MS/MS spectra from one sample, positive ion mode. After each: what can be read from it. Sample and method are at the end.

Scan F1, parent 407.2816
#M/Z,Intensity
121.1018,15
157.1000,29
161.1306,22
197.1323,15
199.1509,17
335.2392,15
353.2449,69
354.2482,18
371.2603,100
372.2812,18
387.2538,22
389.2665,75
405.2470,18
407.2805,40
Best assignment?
Mass differences fit 2 H2O to 371.2603. Peaks explained: 389.2665 C24H37O4+, 371.2603 C24H35O3+. Ion formula probably C24H39O5+. Observed at 4.5 min.

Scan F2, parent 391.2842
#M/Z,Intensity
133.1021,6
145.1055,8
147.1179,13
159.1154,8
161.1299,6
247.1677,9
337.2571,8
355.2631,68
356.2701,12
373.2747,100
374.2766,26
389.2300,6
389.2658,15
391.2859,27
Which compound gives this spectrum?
Mass differences fit H2O to 373.2747, 2 H2O to 355.2631. [M+H-H2O]+ of C24H40O5; a weak lead is cholic acid, CC(CCC(=O)O)C1CCC2C3C(O)CC4CC(O)CCC4(C)C3CC(O)C12C or something close to it. Likely class: Steroids and steroid derivatives. Observed at 4.5 min.
Structure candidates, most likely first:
3beta-Hydroxy-11-oxo-5beta-cholan-24-oic Acid, CC(CCC(=O)O)C1CCC2C3CCC4CC(O)CCC4(C)C3C(=O)CC12C as [M+H]+: 6%
cholic acid, CC(CCC(=O)O)C1CCC2C3C(O)CC4CC(O)CCC4(C)C3CC(O)C12C as [M+H-H2O]+: 4%
3a,7k-chenodeoxy-cholic-acid, CC(CCC(=O)O)C1CCC2C3C(=O)CC4CC(O)CCC4(C)C3CCC12C as [M+H]+: 4%
none of these: 86%

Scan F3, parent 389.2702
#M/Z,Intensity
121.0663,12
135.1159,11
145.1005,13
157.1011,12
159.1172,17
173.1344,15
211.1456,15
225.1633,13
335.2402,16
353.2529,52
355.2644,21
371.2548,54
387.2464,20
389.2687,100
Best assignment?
Mass differences fit 3 H2O to 335.2402. The ion is C24H37O4+. Observed at 4.6 min.

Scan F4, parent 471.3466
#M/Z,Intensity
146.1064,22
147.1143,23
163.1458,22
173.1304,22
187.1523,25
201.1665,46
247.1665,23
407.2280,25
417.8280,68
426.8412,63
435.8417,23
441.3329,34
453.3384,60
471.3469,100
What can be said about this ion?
Mass differences fit H2O to 453.3384. Fragment formulas: 453.3384 C30H45O3+, 441.3329 C29H45O3+. The ion is C30H47O4+. Some main peaks are unassigned, so the spectrum may be mixed. Observed at 4.6 min.

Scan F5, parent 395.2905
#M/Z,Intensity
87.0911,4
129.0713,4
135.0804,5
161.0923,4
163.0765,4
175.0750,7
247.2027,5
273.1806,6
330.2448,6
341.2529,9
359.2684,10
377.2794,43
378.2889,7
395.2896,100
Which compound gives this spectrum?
Mass differences fit H2O to 377.2794, 2 H2O to 359.2684. The ion is C22H39N2O4+. A better scan would help confirm this. Observed at 4.6 min.

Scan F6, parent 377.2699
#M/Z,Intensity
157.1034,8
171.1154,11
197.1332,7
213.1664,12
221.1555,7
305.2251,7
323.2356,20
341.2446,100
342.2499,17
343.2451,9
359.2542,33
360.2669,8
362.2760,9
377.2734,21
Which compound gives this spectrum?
The ion is C23H37O4+. A better scan would help confirm this. Observed at 4.7 min.

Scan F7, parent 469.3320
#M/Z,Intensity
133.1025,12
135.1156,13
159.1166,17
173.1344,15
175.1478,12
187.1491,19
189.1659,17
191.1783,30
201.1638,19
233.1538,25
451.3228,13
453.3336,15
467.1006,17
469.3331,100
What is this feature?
Mass differences fit H2O to 451.3228. Fragment formulas: 233.1538 C15H21O2+, 191.1783 C14H23+. Ion formula probably C30H45O4+. Observed at 4.7 min.

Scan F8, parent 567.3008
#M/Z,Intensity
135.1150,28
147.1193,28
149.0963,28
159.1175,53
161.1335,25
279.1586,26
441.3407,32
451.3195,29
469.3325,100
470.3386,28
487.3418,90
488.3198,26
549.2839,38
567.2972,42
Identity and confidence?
Mass differences fit SO3 to 487.3418. Ion formula probably C30H47O8S+. A better scan would help confirm this. Observed at 4.7 min.

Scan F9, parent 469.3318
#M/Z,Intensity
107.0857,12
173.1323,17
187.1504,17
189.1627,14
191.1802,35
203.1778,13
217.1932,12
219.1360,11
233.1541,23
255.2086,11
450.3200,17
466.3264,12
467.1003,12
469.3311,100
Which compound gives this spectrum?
Ion formula probably C30H45O4+. Observed at 4.7 min.

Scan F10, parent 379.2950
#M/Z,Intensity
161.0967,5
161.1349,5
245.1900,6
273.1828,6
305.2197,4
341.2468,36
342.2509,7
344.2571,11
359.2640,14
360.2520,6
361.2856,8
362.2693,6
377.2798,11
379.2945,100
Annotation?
Mass differences fit NH3 to 362.2693, H2O to 361.2856, H2O + NH3 to 344.2571. Ion formula probably C22H39N2O3+. Observed at 4.7 min.

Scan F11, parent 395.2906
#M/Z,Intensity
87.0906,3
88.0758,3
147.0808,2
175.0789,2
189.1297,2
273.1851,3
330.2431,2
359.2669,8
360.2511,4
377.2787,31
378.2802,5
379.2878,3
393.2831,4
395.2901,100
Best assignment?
Mass differences fit H2O to 377.2787. The ion is C22H39N2O4+. A better scan would help confirm this. Observed at 4.7 min.

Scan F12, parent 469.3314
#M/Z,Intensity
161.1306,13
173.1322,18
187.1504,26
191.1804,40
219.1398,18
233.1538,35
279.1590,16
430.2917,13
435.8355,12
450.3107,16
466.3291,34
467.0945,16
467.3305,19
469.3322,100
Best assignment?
The ion is C30H45O4+. Observed at 4.7 min.

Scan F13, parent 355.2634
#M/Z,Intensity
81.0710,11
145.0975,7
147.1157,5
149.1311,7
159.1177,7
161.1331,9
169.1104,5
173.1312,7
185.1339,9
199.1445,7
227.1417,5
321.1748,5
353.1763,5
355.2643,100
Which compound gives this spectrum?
The ion is C24H35O2+. Possibly formed in the source. Observed at 4.7 min.

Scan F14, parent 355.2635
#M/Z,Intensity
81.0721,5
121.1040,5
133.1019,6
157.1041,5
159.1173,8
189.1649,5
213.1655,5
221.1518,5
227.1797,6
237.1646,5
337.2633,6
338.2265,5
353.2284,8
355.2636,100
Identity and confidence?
Ion formula probably C24H35O2+. Possibly formed in the source. Observed at 4.7 min.

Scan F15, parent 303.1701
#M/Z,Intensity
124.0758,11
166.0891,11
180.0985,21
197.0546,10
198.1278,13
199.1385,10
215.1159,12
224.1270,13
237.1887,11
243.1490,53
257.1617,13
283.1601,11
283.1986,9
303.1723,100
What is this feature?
Mass differences fit C2H4O2 to 243.1490. Likely formula C17H22N2O3 ([M+H]+, ion C17H23N2O3+). Observed at 4.7 min.

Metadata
Organism or sample type: Mus musculus
MS platform: maXis
Treatment: Streptococcus with PIC
Material: cecum
Dataset: CalTech murine model autism study
MassIVE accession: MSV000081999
